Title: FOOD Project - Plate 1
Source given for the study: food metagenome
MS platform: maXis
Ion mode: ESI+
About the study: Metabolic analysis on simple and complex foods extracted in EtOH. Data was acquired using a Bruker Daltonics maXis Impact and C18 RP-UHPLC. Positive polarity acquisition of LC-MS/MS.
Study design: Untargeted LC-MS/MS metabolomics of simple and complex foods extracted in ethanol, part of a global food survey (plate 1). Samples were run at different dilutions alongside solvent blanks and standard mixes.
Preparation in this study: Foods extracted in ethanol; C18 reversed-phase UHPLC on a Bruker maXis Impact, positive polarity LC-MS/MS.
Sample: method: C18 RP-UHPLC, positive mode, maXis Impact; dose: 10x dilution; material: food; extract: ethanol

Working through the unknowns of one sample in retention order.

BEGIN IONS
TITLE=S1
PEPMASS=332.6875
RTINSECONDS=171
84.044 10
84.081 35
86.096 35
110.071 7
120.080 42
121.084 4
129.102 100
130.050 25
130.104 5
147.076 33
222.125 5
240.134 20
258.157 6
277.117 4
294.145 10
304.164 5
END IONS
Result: Small ions: 130.050 C5H8NO3+, 110.071 C5H8N3+, 86.096 C5H12N+, 84.081 C5H10N+, 84.044 C4H6NO+. Often a marker: 86.096 (leucine or isoleucine immonium), 84.081 (lysine or pipecolate immonium); isomers are possible.

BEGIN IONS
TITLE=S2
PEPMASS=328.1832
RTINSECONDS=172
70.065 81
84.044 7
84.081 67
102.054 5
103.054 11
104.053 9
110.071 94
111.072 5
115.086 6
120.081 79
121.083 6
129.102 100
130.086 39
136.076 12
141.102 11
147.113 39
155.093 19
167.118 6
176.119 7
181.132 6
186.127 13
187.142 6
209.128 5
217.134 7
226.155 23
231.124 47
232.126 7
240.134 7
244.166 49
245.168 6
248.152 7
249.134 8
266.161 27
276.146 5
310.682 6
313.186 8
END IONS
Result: Small ions: 147.113 C6H15N2O2+, 141.102 C7H13N2O+, 130.086 C6H12NO2+, 115.086 C5H11N2O+, 110.071 C5H8N3+, 103.054 C8H7+, 102.054 C4H8NO2+, 84.081 C5H10N+, 84.044 C4H6NO+, 70.065 C4H8N+. Often a marker: 110.071 (histidine immonium), 84.081 (lysine or pipecolate immonium), 70.065 (proline immonium); isomers are possible.

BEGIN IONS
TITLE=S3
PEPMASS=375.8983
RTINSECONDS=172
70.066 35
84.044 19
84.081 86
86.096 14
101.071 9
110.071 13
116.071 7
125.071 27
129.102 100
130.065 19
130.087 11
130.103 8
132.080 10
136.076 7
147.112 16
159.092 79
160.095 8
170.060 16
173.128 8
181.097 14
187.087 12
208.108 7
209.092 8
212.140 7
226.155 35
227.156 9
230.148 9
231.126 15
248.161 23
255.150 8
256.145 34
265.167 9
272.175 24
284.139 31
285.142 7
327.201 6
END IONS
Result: Small ions: 173.128 C8H17N2O2+, 159.092 C10H11N2+, 147.112 C6H15N2O2+, 136.076 C8H10NO+, 132.080 C9H10N+, 130.065 C9H8N+, 125.071 C6H9N2O+, 116.071 C5H10NO2+, 110.071 C5H8N3+, 101.071 C4H9N2O+, 86.096 C5H12N+, 84.081 C5H10N+, 84.044 C4H6NO+, 70.066 C4H8N+. Often a marker: 159.092 (tryptophan immonium), 130.065 (indole methylene), 84.081 (lysine or pipecolate immonium); isomers are possible.
